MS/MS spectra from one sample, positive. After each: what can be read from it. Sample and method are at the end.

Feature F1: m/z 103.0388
(56.9649 11)
(57.0337 32) "C3H5O+ (CH2O2 lost)"
(58.0653 24)
(60.0445 10)
(60.0809 36)
(61.0286 4) "C2H5O2+ (C2H2O lost)"
(61.0397 11)
(62.0600 6)
(74.0598 6)
(74.0963 21)
(84.0443 5)
(84.9596 5)
(85.0283 100) "C4H5O2+ (H2O lost)"
(85.0647 6)
(86.0599 16)
(103.0388 57) "precursor"
-> Tentative composition C4H7O3+. Confidence 0.70. It comes off at 1.4 min.

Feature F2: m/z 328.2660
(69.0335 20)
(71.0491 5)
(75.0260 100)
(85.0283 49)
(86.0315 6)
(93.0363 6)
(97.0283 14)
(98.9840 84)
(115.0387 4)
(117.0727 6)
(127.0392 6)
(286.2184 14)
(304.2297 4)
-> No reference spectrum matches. No confident formula. Neutral losses: C3H6 to 286.2184. Low-mass fragments fit 127.0392 C6H7O3+, 97.0283 C5H5O2+, 85.0283 C4H5O2+, 69.0335 C4H5O+. It comes off at 1.4 min.

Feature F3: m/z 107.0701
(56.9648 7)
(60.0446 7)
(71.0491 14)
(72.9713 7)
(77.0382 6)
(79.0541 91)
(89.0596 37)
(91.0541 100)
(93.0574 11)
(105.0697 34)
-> Ion formula C4H11O3+; adduct and structure open. Some main peaks are unassigned, so the spectrum may be mixed. It comes off at 1.5 min.

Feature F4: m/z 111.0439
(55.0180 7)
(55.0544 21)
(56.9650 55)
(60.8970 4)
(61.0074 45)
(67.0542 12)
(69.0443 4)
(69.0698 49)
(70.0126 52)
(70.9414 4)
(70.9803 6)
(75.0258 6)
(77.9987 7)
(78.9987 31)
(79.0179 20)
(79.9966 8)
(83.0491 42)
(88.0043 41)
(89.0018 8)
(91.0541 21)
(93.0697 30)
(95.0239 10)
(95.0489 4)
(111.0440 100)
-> Ion C6H7O2+, likely [M+H]+ of C6H6O2; structure open. It comes off at 1.5 min.

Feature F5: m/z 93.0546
(57.0337 100) "C3H5O+ (2 H2O lost)"
(62.0238 5)
(71.0289 7)
(75.0260 41)
(77.0382 7)
(91.0543 10)
-> [M+H]+ of C3H8O3; best candidate, uncertain: Glycerol, OCC(O)CO. Class: Organooxygen compounds. A better scan would help confirm this. Confidence 0.63. It comes off at 1.5 min.
Chance of each structure for C3H8O3 [M+H]+: Glycerol, OCC(O)CO (63%); propane-1,1,2-triol, CC(O)C(O)O (7%); propane-1,2,2-triol, CC(O)(O)CO (3%); other (27%)

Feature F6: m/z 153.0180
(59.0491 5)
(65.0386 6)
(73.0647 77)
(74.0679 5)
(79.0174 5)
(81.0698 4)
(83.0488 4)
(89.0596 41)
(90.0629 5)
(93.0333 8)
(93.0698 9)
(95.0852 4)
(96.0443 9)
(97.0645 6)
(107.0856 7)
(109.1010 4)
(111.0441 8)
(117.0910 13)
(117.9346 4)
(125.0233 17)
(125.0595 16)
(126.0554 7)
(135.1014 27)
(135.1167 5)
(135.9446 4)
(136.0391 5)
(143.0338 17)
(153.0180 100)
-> Tentative composition C7H5O4+. Some main peaks are unassigned, so the spectrum may be mixed. It comes off at 1.5 min.

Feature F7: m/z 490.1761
(57.0338 7) "C3H5O+"
(69.0335 42) "C4H5O+"
(71.0126 6) "C3H3O2+"
(71.0491 14) "C4H7O+"
(73.0284 15) "C3H5O2+"
(83.0489 7) "C5H7O+"
(85.0283 61) "C4H5O2+"
(97.0284 100) "C5H5O2+"
(99.0075 4) "C4H3O3+"
(111.0440 11) "C6H7O2+"
(113.0233 6) "C5H5O3+"
(115.0389 32) "C5H7O3+"
(127.0388 6) "C6H7O3+"
(129.0547 8) "C6H9O3+"
(131.0338 5) "C5H7O4+"
(139.0391 7) "C7H7O3+"
(141.0180 12) "C6H5O4+"
(157.0500 4) "C7H9O4+"
(211.0601 5) "C10H11O5+"
(231.0863 5) "C10H15O6+"
(255.0499 21) "C11H11O7+"
-> [M+NH4]+ of C17H28O15; a weak lead is CC1OC(OC2C(OC3C(O)OC(C(=O)O)C(O)C3O)OCC(O)C2O)C(O)C(O)C1O or something close to it. Class: Organooxygen compounds. Confidence 0.51. It comes off at 1.5 min.
Chance of each structure for C17H28O15 [M+NH4]+: CC1OC(OC2C(OC3C(C(=O)O)OC(O)C(O)C3O)OCC(O)C2O)C(O)C(O)C1O (7%); CC1OC(OC2C(OC3C(O)OC(C(=O)O)C(O)C3O)OCC(O)C2O)C(O)C(O)C1O (7%); CC1OC(OC2C(OC3C(O)C(O)OC(C(=O)O)C3O)OCC(O)C2O)C(O)C(O)C1O (6%); other (80%)

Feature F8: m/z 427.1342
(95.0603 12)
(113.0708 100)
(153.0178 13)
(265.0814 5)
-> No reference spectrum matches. Ranked ion formulas (unconfirmed): C18H23N2O10+, score 0.89. The first would be C18H22N2O10 as [M+H]+. Assuming C18H23N2O10+: main product ions: 265.0814 C12H13N2O5+, 153.0178 C7H5O4+, 113.0708 C5H9N2O+, 95.0603 C5H7N2+. It comes off at 1.6 min.

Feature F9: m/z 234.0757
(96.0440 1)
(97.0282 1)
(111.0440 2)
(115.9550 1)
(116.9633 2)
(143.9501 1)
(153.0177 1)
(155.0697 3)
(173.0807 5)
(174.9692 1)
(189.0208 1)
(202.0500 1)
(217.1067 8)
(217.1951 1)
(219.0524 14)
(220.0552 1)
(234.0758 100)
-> Tentative composition C12H12NO4+. It comes off at 1.6 min.

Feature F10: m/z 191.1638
(57.0701 16) "C4H9+ (C6H14O3 lost)"
(59.0493 100) "C3H7O+ (C7H16O2 lost)"
(69.0334 10) "C4H5O+ (C6H18O2 lost)"
(71.0127 39)
(73.0648 12) "C4H9O+ (C6H14O2 lost)"
(85.0284 20)
(97.0283 8)
(99.0438 7)
(101.0596 16) "C5H9O2+ (C5H14O lost)"
(105.9629 6)
(127.0390 5)
(129.9948 8)
(144.1382 6)
(145.0492 5)
(146.0814 10)
(174.0547 7)
-> Ion C10H23O3+, likely [M+H]+ of C10H22O3; structure open. Class: Organooxygen compounds. Confidence 0.88. It comes off at 1.6 min.
Chance of each structure for C10H22O3 [M+H]+: 1-(1-butoxypropan-2-yloxy)propan-2-ol, CCCCOCC(C)OCC(C)O (7%); 3-(3-butoxypropoxy)propan-1-ol, CCCCOCCCOCCCO (in silico) (7%); other (86%)

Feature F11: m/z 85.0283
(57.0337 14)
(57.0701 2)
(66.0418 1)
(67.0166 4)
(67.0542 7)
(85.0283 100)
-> Ion C4H5O2+, likely [M+H]+ of C4H4O2; structure open. It comes off at 1.6 min.

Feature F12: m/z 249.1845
(118.0775 23) "C9H10+•"
(160.1246 6)
(161.0958 100) "C11H13O+ (C5H12O lost)"
(162.0986 6)
(176.1199 5)
-> Ion C16H25O2+, likely [M+H]+ of C16H24O2; structure open. Confidence 0.77. It comes off at 1.6 min.

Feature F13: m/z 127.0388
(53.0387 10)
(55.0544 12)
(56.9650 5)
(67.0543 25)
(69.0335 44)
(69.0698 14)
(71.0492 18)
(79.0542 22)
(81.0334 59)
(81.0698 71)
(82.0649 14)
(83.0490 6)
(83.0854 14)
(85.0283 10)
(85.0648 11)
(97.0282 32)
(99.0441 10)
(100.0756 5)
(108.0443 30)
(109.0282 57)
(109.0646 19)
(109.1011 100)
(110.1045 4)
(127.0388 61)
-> Ion formula C6H7O3+; adduct and structure open. Possibly formed in the source. It comes off at 1.6 min.

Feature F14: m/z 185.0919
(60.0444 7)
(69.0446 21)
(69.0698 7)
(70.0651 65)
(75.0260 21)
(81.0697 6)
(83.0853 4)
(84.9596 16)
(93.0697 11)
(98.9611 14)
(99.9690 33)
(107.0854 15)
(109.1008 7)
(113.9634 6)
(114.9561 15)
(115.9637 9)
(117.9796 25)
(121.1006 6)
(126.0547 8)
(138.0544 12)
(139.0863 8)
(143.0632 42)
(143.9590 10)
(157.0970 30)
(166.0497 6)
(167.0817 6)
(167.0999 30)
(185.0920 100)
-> Tentative composition C8H13N2O3+. Another ion of the same compound would help confirm this. It comes off at 1.6 min.

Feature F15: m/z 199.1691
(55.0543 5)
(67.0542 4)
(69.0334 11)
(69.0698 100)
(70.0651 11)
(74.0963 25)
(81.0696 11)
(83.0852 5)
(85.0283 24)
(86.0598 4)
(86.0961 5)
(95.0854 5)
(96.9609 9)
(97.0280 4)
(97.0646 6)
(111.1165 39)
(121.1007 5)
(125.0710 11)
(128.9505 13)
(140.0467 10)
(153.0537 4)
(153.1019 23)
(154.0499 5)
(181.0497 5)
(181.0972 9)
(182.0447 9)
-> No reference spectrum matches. No confident formula. Low-mass fragments fit 111.1165 C8H15+, 97.0646 C6H9O+, 95.0854 C7H11+, 85.0283 C4H5O2+, 81.0696 C6H9+, 69.0698 C5H9+, 69.0334 C4H5O+, 55.0543 C4H7+. It comes off at 1.6 min.

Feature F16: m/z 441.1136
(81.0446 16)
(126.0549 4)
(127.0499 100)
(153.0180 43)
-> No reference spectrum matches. Ranked ion formulas (unconfirmed): C18H21N2O11+, score 0.89. The first would be C18H20N2O11 as [M+H]+. Assuming C18H21N2O11+: main product ions: 153.0180 C7H5O4+, 127.0499 C5H7N2O2+, 126.0549 C6H8NO2+, 81.0446 C4H5N2+. It comes off at 1.7 min.

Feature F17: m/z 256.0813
(85.0282 8) "C4H5O2+ (C7H9NO4 lost)"
(97.0281 10) "C5H5O2+ (C6H9NO4 lost)"
(112.0391 5) "C5H6NO2+ (C6H8O4 lost)"
(115.9638 5)
(153.0178 49) "C7H5O4+ (C4H9NO2 lost)"
(163.0750 11) "C10H11O2+ (CH3NO4 lost)"
(174.9686 14)
(176.9699 4)
(197.0441 100) "C9H9O5+ (C2H5NO lost)"
-> Tentative composition C11H14NO6+. Confidence 0.70. It comes off at 1.7 min.

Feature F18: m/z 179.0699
(59.0491 6) "C3H7O+ (C7H4O2 lost)"
(69.0334 4) "C4H5O+ (C6H6O2 lost)"
(73.0280 6) "C3H5O2+ (C7H6O lost)"
(75.0259 10)
(85.0279 6) "C4H5O2+ (C6H6O lost)"
(88.0390 4)
(91.0541 11) "C7H7+ (C3H4O3 lost)"
(105.0332 10) "C7H5O+ (C3H6O2 lost)"
(118.0316 12)
(119.0490 53) "C8H7O+ (C2H4O2 lost)"
(119.0854 6)
(132.0657 12)
(137.0592 5) "C8H9O2+ (C2H2O lost)"
(140.0336 7)
(147.0437 100) "C9H7O2+ (CH4O lost)"
(148.0471 10)
(150.0262 6)
(161.0589 6) "C10H9O2+ (H2O lost)"
(161.0955 6)
(179.0704 22) "precursor"
-> [M+H]+ of C10H10O3; best candidate, uncertain: Methyl 4-hydroxycinnamate, COC(=O)C=Cc1ccc(O)cc1. Class: Cinnamic acids and derivatives. Confidence 0.56. It comes off at 1.7 min.
Chance of each structure for C10H10O3 [M+H]+: Methyl 4-hydroxycinnamate, COC(=O)C=Cc1ccc(O)cc1 (56%); Coniferyl aldehyde, COc1cc(C=CC=O)ccc1O (4%); other (40%)

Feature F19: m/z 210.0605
(68.9970 4) "C3HO2+ (C3H11NO5 lost)"
(105.0332 5)
(108.0441 4)
(111.0075 40) "C5H3O3+ (CH9NO4 lost)"
(121.0647 6)
(129.0180 100) "C5H5O4+ (CH7NO3 lost)"
(131.0488 4)
(136.0395 8)
(139.0024 63)
(147.0285 11) "C5H7O5+ (CH5NO2 lost)"
(149.0596 19)
(157.0131 20) "C6H5O5+ (2 H2O + NH3 lost)"
(159.0443 5)
(175.0236 5) "C6H7O6+ (H2O + NH3 lost)"
(177.0544 21)
(178.0582 5)
-> Likely Citric acid, O=C(O)CC(O)(CC(=O)O)C(=O)O (C6H8O7, [M+NH4]+). Class: Carboxylic acids and derivatives. Confidence 0.80. It comes off at 1.7 min.
Chance of each structure for C6H8O7 [M+NH4]+: Citric acid, O=C(O)CC(O)(CC(=O)O)C(=O)O (80%); other (20%)

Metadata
Listed for the study as a whole: Aspergillaceae sp., Meruliaceae sp.
Instrument: Q Exactive Plus
Extract: 50/50 methanol/water
Material: unwetted wood shavings
Dataset: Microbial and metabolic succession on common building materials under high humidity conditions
Tags: metabolomics, built environment, wood
Repository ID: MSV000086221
